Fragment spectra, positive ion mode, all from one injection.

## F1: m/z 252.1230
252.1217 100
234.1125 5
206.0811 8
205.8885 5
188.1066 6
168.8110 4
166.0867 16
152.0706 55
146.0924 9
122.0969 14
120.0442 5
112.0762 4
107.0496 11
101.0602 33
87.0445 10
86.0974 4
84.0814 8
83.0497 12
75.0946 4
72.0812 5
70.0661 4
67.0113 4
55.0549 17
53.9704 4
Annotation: Neutral losses: C2H6O to 206.0811, CH2O2 + H2O to 188.1066. Small ions: 166.0867 C9H12NO2+, 152.0706 C8H10NO2+, 146.0924 C5H12N3O2+, 122.0969 C8H12N+, 120.0442 C7H6NO+, 112.0762 C6H10NO+, 107.0496 C7H7O+, 101.0602 C5H9O2+, 87.0445 C4H7O2+, 84.0814 C5H10N+, 83.0497 C5H7O+, 72.0812 C4H10N+. Eluted at 40 s.

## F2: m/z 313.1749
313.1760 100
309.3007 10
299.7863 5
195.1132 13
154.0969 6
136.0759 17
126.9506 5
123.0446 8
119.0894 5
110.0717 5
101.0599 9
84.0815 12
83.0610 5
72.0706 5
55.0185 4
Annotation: Best ion formula, uncertain: C15H25N2O5+. This ion alone may not settle the call. Estimated probability 0.71. Eluted at 43 s.
Peak formulas, by exact mass: 55.0185: C3H3O+ | 83.0610: C4H7N2+ | 84.0815: C5H10N+ | 101.0599: C5H9O2+ | 123.0446: C7H7O2+ (loss of C8H18N2O3) | 136.0759: C8H10NO+ (loss of C7H15NO4) | 195.1132: C10H15N2O2+ (loss of C5H10O3) | 313.1760: precursor

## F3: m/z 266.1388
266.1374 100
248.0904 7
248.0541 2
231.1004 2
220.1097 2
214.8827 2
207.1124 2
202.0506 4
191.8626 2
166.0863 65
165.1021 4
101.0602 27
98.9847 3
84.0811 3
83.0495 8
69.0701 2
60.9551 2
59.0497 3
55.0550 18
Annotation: Formula candidates: C14H20NO4+ (51% of fragment height). If C14H20NO4+: fragment formulas: 166.0863 C9H12NO2+, 101.0602 C5H9O2+, 84.0811 C5H10N+, 83.0495 C5H7O+, 59.0497 C3H7O+, 55.0550 C4H7+. Eluted at 44 s.

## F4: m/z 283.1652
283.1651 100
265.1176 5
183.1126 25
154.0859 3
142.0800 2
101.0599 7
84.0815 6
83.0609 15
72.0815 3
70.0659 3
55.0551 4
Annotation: Best ion formula, uncertain: C14H23N2O4+. Estimated probability 0.62. Eluted at 45 s.
Peak formulas, by exact mass: 55.0551: C4H7+ | 70.0659: C4H8N+ | 72.0815: C4H10N+ | 83.0609: C4H7N2+ | 84.0815: C5H10N+ (loss of C9H13NO4) | 101.0599: C5H9O2+ (loss of C9H14N2O2) | 154.0859: C8H12NO2+ (loss of C6H11NO2) | 183.1126: C9H15N2O2+ (loss of C5H8O2) | 283.1651: precursor
Structure candidates for C14H23N2O4 [M]+, most likely first: Cc1n(CCCCC(=O)O)cc[n+]1CCCCC(=O)O (in silico): 16% | other: 84%

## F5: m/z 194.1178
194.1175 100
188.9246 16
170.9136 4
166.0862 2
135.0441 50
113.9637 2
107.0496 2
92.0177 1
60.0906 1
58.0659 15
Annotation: Tentatively (4-carboxyphenyl)methyl-trimethylazanium, C[N+](C)(C)Cc1ccc(C(=O)O)cc1 (C11H16NO2, [M]+). Class: Benzene and substituted derivatives. Estimated probability 0.67. Eluted at 50 s.
Peak formulas, by exact mass: 58.0659: C3H8N+ (loss of C8H8O2) | 107.0496: C7H7O+ (loss of C4H9NO) | 135.0441: C8H7O2+ (loss of C3H9N) | 166.0862: C9H12NO2+ (loss of C2H4) | 194.1175: precursor
Structure candidates for C11H16NO2 [M]+, most likely first: (4-carboxyphenyl)methyl-trimethylazanium, C[N+](C)(C)Cc1ccc(C(=O)O)cc1: 67% | (3-carboxyphenyl)methyl-trimethylazanium, C[N+](C)(C)Cc1cccc(C(=O)O)c1: 3% | other: 30%

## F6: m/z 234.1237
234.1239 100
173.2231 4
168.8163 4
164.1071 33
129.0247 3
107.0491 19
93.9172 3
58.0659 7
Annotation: C12H16N3O2+; most likely C12H15N3O2 as [M+H]+. No structure assigned. Estimated probability 0.72. Eluted at 55 s.
Peak formulas, by exact mass: 58.0659: C3H8N+ (loss of C9H8N2O2) | 107.0491: C7H7O+ (loss of C5H9N3O) | 164.1071: C10H14NO+ (loss of C2H2N2O) | 234.1239: precursor
Structure candidates for C12H15N3O2 [M+H]+, most likely first: CC1(C)C(=O)NC(=N)N1Cc1cccc(O)c1: 5% | CN1C(N)=NC(=O)C1(C)Cc1ccc(O)cc1 (in silico): 5% | CC1(CCc2ccc(O)cc2)NC(=O)NC1=N: 3% | other: 87%

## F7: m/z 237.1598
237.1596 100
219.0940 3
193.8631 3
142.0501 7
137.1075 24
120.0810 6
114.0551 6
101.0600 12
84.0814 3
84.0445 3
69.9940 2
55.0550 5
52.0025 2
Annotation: Best ion formula, uncertain: C13H21N2O2+. Estimated probability 0.82. Eluted at 57 s.
Peak formulas, by exact mass: 55.0550: C4H7+ (loss of C9H14N2O2) | 84.0445: C4H6NO+ (loss of C9H15NO) | 84.0814: C5H10N+ (loss of C8H11NO2) | 101.0600: C5H9O2+ (loss of C8H12N2) | 114.0551: C5H8NO2+ (loss of C8H13N) | 120.0810: C8H10N+ (loss of C5H11NO2) | 137.1075: C8H13N2+ (loss of C5H8O2) | 237.1596: precursor

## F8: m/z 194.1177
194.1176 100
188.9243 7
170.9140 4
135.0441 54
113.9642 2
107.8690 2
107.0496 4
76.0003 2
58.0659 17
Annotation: Tentatively (4-carboxyphenyl)methyl-trimethylazanium, C[N+](C)(C)Cc1ccc(C(=O)O)cc1 (C11H16NO2, [M]+). Estimated probability 0.57. Eluted at 86 s.
Peak formulas, by exact mass: 58.0659: C3H8N+ (loss of C8H8O2) | 107.0496: C7H7O+ (loss of C4H9NO) | 135.0441: C8H7O2+ (loss of C3H9N) | 194.1176: precursor
Structure candidates for C11H16NO2 [M]+, most likely first: (4-carboxyphenyl)methyl-trimethylazanium, C[N+](C)(C)Cc1ccc(C(=O)O)cc1: 57% | (3-carboxyphenyl)methyl-trimethylazanium, C[N+](C)(C)Cc1cccc(C(=O)O)c1: 6% | other: 37%

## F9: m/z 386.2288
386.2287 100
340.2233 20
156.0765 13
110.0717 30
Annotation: Best ion formula, uncertain: C18H32N3O6+. Class: Carboxylic acids and derivatives. Estimated probability 0.62. Eluted at 97 s.
Peak formulas, by exact mass: 110.0717: C5H8N3+ | 156.0765: C6H10N3O2+ | 340.2233: C17H30N3O4+ (loss of CH2O2) | 386.2287: precursor

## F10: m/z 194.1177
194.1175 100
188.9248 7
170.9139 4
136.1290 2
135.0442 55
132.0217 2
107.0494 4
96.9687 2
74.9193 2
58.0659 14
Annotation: Tentatively (4-carboxyphenyl)methyl-trimethylazanium, C[N+](C)(C)Cc1ccc(C(=O)O)cc1 (C11H16NO2, [M]+). Estimated probability 0.56. Eluted at 102 s.
Peak formulas, by exact mass: 58.0659: C3H8N+ (loss of C8H8O2) | 107.0494: C7H7O+ (loss of C4H9NO) | 135.0442: C8H7O2+ (loss of C3H9N) | 194.1175: precursor
Structure candidates for C11H16NO2 [M]+, most likely first: (4-carboxyphenyl)methyl-trimethylazanium, C[N+](C)(C)Cc1ccc(C(=O)O)cc1: 56% | (3-carboxyphenyl)methyl-trimethylazanium, C[N+](C)(C)Cc1cccc(C(=O)O)c1: 6% | other: 38%

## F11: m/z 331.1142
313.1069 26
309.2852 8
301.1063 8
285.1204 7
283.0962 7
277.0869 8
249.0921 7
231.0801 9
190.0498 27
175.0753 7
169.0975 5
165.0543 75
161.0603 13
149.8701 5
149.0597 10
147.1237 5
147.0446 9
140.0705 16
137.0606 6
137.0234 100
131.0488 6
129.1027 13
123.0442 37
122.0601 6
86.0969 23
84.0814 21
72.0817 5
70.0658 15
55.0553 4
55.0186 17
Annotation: Small ions: 169.0975 C8H13N2O2+, 140.0705 C7H10NO2+, 129.1027 C6H13N2O+, 123.0442 C7H7O2+, 122.0601 C7H8NO+, 86.0969 C5H12N+, 84.0814 C5H10N+, 70.0658 C4H8N+. Eluted at 127 s.

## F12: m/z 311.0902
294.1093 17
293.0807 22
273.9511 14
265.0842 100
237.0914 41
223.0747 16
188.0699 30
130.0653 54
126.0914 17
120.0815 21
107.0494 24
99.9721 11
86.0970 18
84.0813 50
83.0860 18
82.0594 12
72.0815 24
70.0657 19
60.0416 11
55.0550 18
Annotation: Neutral losses: H2O to 293.0807, C2H2O3 to 237.0914. Small ions: 130.0653 C9H8N+, 126.0914 C7H12NO+, 120.0815 C8H10N+, 107.0494 C7H7O+, 86.0970 C5H12N+, 84.0813 C5H10N+, 83.0860 C6H11+, 70.0657 C4H8N+. Eluted at 158 s.

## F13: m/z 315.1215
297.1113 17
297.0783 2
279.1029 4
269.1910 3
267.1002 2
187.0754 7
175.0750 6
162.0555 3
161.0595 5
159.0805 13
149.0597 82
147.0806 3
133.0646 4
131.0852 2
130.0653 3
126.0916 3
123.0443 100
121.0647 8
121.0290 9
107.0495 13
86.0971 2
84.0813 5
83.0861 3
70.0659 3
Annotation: C18H19O5+; most likely C18H18O5 as [M+H]+. No structure assigned. Class: Furanoid lignans. Estimated probability 0.97. Eluted at 175 s.
Peak formulas, by exact mass: 107.0495: C7H7O+ | 121.0290: C7H5O2+ (loss of C11H14O3) | 121.0647: C8H9O+ (loss of C10H10O4) | 123.0443: C7H7O2+ (loss of C11H12O3) | 149.0597: C9H9O2+ (loss of C9H10O3) | 159.0805: C11H11O+ (loss of C7H8O4) | 161.0595: C10H9O2+ (loss of C8H10O3) | 175.0750: C11H11O2+ (loss of C7H8O3) | 187.0754: C12H11O2+ (loss of C6H8O3)
Structure candidates for C18H18O5 [M+H]+, most likely first: 6'-Hydroxyenterolactone, O=C1OCC(Cc2cc(O)ccc2O)C1Cc1cccc(O)c1: 6% | 4-Hydroxyenterolactone, O=C1OCC(Cc2cccc(O)c2)C1Cc1ccc(O)c(O)c1: 5% | 2'-Hydroxyenterolactone, O=C1OCC(Cc2cccc(O)c2O)C1Cc1cccc(O)c1: 5% | 4'-Hydroxyenterolactone, O=C1OCC(Cc2ccc(O)c(O)c2)C1Cc1cccc(O)c1: 4% | other: 80%

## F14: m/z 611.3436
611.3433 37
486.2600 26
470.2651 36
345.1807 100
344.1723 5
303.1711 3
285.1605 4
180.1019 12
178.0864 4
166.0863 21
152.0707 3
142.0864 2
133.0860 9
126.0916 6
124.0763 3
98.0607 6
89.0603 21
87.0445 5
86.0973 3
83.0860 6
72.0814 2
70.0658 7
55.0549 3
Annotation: C33H47N4O7+; most likely C33H46N4O7 as [M+H]+. No structure assigned. Class: Tetrapyrroles and derivatives. Estimated probability 0.85. Eluted at 184 s.
Peak formulas, by exact mass: 70.0658: C4H8N+ | 83.0860: C6H11+ | 87.0445: C4H7O2+ | 98.0607: C5H8NO+ | 126.0916: C7H12NO+ | 166.0863: C9H12NO2+ | 180.1019: C10H14NO2+ | 345.1807: C19H25N2O4+ | 470.2651: C26H36N3O5+ (loss of C7H11NO2) | 486.2600: C26H36N3O6+ (loss of C7H11NO) | 611.3433: precursor
Structure candidates for C33H46N4O7 [M+H]+, most likely first: CCC1C(C=C2NC(Cc3[nH]c(CC4NC(=O)C(C(C)O)=C4C)c(C)c3CCC(=O)O)=C(CCC(=O)O)C2C)NC(=O)C1C: 9% | CCC1C(CC2=NC(Cc3[nH]c(CC4NC(=O)C(CCO)=C4C)c(C)c3CCC(=O)O)C(CCC(=O)O)=C2C)NC(=O)C1C (in silico): 7% | CCC1=C(C)C(Cc2[nH]c(Cc3[nH]c(CC4NC(=O)C(C)C4CCO)c(C)c3CCC(=O)O)c(CCC(=O)O)c2C)NC1=O (in silico): 4% | other: 80%

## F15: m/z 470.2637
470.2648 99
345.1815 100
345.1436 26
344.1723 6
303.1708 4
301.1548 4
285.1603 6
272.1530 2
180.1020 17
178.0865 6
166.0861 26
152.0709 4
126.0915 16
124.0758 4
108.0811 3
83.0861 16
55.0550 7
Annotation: Small ions: 126.0915 C7H12NO+, 83.0861 C6H11+. Eluted at 207 s.

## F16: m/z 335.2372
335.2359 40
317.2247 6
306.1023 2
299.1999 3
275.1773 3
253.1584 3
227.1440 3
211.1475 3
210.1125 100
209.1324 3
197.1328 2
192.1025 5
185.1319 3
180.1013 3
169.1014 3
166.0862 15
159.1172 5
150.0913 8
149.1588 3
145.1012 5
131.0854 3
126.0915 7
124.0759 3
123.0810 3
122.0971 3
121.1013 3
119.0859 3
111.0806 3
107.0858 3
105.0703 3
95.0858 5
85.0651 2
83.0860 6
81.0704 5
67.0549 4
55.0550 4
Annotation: Best ion formula, uncertain: C24H31O+. This ion alone may not settle the call. Some main peaks are unassigned, so the spectrum may be mixed. Eluted at 219 s.

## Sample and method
Organism or sample type: Homo sapiens
Instrument: Q Exactive
Method: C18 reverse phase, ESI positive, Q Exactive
Extract: methanol-water (1:1)
Clinical group: rheumatoid arthritis
Treatment: anti-inflammatory diet
Time: visit T3
Material: feces
Title: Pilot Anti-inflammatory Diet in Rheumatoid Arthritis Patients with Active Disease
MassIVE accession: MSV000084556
